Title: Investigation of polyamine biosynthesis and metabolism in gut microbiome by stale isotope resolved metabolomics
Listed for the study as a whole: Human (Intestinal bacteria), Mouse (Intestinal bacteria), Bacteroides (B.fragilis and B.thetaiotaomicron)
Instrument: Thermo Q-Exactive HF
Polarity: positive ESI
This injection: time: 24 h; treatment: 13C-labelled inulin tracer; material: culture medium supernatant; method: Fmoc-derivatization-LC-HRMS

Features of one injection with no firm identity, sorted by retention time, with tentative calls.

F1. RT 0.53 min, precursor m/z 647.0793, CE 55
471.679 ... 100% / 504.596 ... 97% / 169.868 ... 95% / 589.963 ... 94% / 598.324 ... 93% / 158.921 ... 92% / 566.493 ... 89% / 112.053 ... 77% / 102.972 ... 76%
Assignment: Likely inorganic or metal-containing ion.

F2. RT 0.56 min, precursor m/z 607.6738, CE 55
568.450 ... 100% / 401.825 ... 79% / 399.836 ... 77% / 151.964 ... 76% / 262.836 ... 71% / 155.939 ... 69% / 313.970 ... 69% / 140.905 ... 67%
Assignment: Likely inorganic or metal-containing ion.

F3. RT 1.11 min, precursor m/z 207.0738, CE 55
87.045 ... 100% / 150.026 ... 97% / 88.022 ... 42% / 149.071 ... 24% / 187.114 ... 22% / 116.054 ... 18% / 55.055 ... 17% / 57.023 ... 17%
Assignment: The ion is C8H12N2NaO3+. This ion alone may not settle the call.

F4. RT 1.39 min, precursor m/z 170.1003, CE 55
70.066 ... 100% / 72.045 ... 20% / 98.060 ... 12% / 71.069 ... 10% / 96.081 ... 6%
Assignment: [M+H]+ of C8H12N2O2; best candidate, uncertain: Cyclo(-Ala-Pro), CC1N=C(O)C2CCCN2C1=O. Likely class: Carboxylic acids and derivatives. What was isolated is the M+1 isotope of that ion.

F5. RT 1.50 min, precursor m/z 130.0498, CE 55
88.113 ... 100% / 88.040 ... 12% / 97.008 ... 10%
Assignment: Fragments with one fitting formula: 88.040 C3H6NO2+. The spectrum may be mixed.

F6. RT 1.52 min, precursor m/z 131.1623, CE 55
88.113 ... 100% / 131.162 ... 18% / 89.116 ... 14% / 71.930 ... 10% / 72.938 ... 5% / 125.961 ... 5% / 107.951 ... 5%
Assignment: The ion is C8H20N+. Likely class: Organonitrogen compounds. What was isolated is the M+1 isotope of that ion.

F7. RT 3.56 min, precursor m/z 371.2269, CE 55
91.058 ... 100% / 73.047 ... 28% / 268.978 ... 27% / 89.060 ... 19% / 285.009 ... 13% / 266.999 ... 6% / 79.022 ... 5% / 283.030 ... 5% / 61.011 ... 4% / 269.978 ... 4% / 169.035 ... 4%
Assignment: Likely siloxane background ion. The spectrum may be mixed.

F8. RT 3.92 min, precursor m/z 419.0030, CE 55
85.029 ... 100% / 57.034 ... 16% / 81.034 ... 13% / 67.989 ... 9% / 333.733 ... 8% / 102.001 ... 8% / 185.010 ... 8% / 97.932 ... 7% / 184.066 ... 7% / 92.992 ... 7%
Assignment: [M+Na]+ of C12H19Cl3O8; probably Sucralose, OCC1OC(OC2(CCl)OC(CCl)C(O)C2O)C(O)C(O)C1Cl or a near isomer. Likely class: Organooxygen compounds. This ion alone may not settle the call.
Assigned peaks: m/z 85.029 C4H5O2+; m/z 81.034 C5H5O+; m/z 57.034 C3H5O+

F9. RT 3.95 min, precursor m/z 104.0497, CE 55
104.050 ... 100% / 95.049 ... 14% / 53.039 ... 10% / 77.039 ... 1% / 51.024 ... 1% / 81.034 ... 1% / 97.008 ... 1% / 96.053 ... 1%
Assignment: The ion is C7H6N+.

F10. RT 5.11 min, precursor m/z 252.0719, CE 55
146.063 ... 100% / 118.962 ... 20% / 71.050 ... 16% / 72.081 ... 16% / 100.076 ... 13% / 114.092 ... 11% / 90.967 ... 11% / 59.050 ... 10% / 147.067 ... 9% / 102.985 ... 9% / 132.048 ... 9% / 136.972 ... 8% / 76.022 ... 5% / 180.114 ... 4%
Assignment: Candidate ion formulas, none certain: C9H18NO3S2+ 0.80. If right, neutral C9H17NO3S2, [M+H]+. Assuming C9H18NO3S2+: fragments: 146.063 C6H12NOS+, 136.972 C3H5O2S2+, 132.048 C5H10NOS+, 118.962 C3H3OS2+, 114.092 C6H12NO+, 102.985 C3H3O2S+, 100.076 C5H10NO+, 90.967 C2H3S2+, 76.022 C2H6NS+, 72.081 C4H10N+, 71.050 C4H7O+, 59.050 C3H7O+.

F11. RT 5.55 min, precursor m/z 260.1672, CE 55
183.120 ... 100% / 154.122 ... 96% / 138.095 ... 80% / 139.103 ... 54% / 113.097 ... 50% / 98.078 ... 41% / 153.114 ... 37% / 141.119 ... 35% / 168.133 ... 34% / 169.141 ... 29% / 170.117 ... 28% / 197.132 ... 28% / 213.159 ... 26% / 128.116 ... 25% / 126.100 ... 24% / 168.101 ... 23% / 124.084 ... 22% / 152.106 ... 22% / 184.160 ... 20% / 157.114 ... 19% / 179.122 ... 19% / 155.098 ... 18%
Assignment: Unassigned.

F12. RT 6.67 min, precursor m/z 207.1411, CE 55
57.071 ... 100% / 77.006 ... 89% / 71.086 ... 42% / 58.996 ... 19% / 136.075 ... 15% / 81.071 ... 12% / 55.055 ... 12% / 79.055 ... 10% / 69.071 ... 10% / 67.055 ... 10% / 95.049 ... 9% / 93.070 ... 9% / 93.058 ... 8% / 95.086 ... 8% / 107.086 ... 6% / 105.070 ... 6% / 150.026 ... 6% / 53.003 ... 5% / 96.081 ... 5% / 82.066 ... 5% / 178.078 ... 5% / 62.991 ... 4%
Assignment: Best ion formula, uncertain: C10H23O2S+. The call may need more than this one scan.
Ranked candidates for C10H22O2S [M+H]+: 2-octylsulfinylethanol, CCCCCCCC[S+]([O-])CCO 0.12; not listed 0.88
Assigned peaks: m/z 107.086 C8H11+ (C2H12O2S lost); m/z 95.086 C7H11+ (C3H12O2S lost); m/z 93.070 C7H9+ (C3H14O2S lost); m/z 81.071 C6H9+ (C4H14O2S lost); m/z 79.055 C6H7+ (C4H16O2S lost); m/z 77.006 C2H5OS+ (C8H18O lost); m/z 71.086 C5H11+ (C5H12O2S lost); m/z 69.071 C5H9+ (C5H14O2S lost); m/z 67.055 C5H7+ (C5H16O2S lost); m/z 62.991 CH3OS+ (C9H20O lost); m/z 58.996 C2H3S+ (C8H20O2 lost); m/z 57.071 C4H9+ (C6H14O2S lost); m/z 55.055 C4H7+ (C6H16O2S lost)

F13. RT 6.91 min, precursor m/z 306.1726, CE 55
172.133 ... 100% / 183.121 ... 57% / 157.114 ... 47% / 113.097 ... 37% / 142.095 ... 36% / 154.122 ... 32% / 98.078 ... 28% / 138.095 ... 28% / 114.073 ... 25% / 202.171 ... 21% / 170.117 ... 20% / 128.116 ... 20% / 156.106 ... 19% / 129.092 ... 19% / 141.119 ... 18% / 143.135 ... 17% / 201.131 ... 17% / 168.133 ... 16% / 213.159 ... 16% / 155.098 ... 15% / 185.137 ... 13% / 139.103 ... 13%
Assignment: No annotation.

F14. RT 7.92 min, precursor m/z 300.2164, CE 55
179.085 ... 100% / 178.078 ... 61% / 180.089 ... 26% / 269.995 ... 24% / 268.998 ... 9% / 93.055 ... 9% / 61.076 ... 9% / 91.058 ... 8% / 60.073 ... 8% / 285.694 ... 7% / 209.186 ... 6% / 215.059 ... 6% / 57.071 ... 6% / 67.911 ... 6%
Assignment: Fragments with one fitting formula: 93.055 C3H9O3+, 61.076 C2H9N2+.

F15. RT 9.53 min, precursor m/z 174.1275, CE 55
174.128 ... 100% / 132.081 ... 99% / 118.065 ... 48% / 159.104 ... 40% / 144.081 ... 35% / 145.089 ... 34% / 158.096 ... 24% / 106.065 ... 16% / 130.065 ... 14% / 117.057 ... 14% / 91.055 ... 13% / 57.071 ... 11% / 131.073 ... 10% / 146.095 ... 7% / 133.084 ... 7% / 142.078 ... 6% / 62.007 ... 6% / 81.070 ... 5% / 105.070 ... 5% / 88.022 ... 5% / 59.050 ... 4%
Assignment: [M+H]+ of C12H15N, probably 2,2,4-Trimethyl-1,2-dihydroquinoline, CC1=CC(C)(C)Nc2ccccc21. Likely class: Quinolines and derivatives.
Ranked candidates for C12H15N [M+H]+: 2,2,4-Trimethyl-1,2-dihydroquinoline, CC1=CC(C)(C)Nc2ccccc21 0.86; not listed 0.14
Assigned peaks: m/z 174.128 precursor; m/z 159.104 C11H13N+•; m/z 158.096 C11H12N+ (CH4 lost); m/z 145.089 C10H11N+•; m/z 144.081 C10H10N+ (C2H6 lost); m/z 132.081 C9H10N+ (C3H6 lost); m/z 131.073 C9H9N+•; m/z 130.065 C9H8N+ (C3H8 lost); m/z 118.065 C8H8N+ (C4H8 lost); m/z 117.057 C8H7N+•; m/z 106.065 C7H8N+ (C5H8 lost); m/z 105.070 C8H9+ (C4H7N lost); m/z 91.055 C7H7+ (C5H9N lost); m/z 81.070 C6H9+ (C6H7N lost); m/z 57.071 C4H9+ (C8H7N lost)

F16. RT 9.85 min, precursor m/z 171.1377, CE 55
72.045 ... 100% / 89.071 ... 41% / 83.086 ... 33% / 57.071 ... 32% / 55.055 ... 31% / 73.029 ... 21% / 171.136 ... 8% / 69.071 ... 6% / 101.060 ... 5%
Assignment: Ion C10H19O2+, likely [M+H]+ of C10H18O2; structure open. Some main peaks are unassigned, so the spectrum may be mixed. The spectrum may be mixed.

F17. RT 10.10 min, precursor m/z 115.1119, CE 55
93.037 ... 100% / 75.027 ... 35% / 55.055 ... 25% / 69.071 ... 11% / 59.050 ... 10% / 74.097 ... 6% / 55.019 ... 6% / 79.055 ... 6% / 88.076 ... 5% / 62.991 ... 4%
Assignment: Ion C7H15O+, likely [M+H]+ of C7H14O; structure open. Some main peaks are unassigned, so the spectrum may be mixed.

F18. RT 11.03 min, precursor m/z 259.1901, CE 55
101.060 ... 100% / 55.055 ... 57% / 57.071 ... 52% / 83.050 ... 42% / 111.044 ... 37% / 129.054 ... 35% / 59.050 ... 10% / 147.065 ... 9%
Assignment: [M+H]+ of C14H26O4; probably Mono(2-ethylhexyl) adipate, CCCCC(CC)COC(=O)CCCCC(=O)O or a near isomer. Likely class: Fatty Acyls.
Ranked candidates for C14H26O4 [M+H]+: Mono(2-ethylhexyl) adipate, CCCCC(CC)COC(=O)CCCCC(=O)O 0.39; Diisobutyl adipate, CC(C)COC(=O)CCCCC(=O)OCC(C)C 0.04; not listed 0.57
Assigned peaks: m/z 147.065 C6H11O4+ (C8H16 lost); m/z 129.054 C6H9O3+ (C8H18O lost); m/z 111.044 C6H7O2+ (C8H20O2 lost); m/z 101.060 C5H9O2+ (C9H18O2 lost); m/z 83.050 C5H7O+ (C9H20O3 lost); m/z 59.050 C3H7O+; m/z 57.071 C4H9+; m/z 55.055 C4H7+

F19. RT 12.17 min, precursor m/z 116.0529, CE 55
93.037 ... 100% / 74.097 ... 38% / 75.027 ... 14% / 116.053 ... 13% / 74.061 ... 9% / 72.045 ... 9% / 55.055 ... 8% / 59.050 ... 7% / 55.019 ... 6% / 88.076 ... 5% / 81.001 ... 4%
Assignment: Best ion formula, uncertain: C5H10NS+. Some main peaks are unassigned, so the spectrum may be mixed. The spectrum may be mixed.

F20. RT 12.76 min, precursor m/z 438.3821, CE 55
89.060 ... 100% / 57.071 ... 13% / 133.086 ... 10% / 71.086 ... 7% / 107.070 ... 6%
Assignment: Fragments with one fitting formula: 133.086 C6H13O3+, 107.070 C4H11O3+, 89.060 C4H9O2+. Often a marker: 89.060 (polyethylene glycol unit); isomers are possible.

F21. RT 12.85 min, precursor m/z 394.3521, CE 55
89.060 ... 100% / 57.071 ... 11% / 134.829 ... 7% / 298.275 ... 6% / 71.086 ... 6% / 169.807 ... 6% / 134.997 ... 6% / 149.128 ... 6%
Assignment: Best ion formula, uncertain: C21H48NO5+.
Ranked candidates for C21H44O5 [M+NH4]+: 2-[2-[2-(2-tridecoxyethoxy)ethoxy]ethoxy]ethanol, CCCCCCCCCCCCCOCCOCCOCCOCCO 0.11; not listed 0.89
Assigned peaks: m/z 298.275 C18H36NO2+ (C3H12O3 lost); m/z 71.086 C5H11+; m/z 57.071 C4H9+

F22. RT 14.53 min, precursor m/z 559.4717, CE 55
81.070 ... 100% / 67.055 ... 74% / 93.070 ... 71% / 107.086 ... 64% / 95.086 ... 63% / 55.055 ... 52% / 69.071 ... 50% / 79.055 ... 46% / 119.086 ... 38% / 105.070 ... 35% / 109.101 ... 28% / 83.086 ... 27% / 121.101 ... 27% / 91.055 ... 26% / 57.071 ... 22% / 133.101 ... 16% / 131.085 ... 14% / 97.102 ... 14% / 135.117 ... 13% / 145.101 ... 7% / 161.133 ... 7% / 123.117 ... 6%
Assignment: Best ion formula, uncertain: C36H63O4+.
Assigned peaks: m/z 161.133 C12H17+; m/z 145.101 C11H13+; m/z 135.117 C10H15+; m/z 133.101 C10H13+; m/z 131.085 C10H11+; m/z 123.117 C9H15+; m/z 121.101 C9H13+; m/z 119.086 C9H11+; m/z 109.101 C8H13+; m/z 107.086 C8H11+; m/z 105.070 C8H9+; m/z 97.102 C7H13+; m/z 95.086 C7H11+; m/z 93.070 C7H9+; m/z 91.055 C7H7+; m/z 83.086 C6H11+; m/z 81.070 C6H9+; m/z 79.055 C6H7+; m/z 69.071 C5H9+; m/z 67.055 C5H7+; m/z 57.071 C4H9+; m/z 55.055 C4H7+
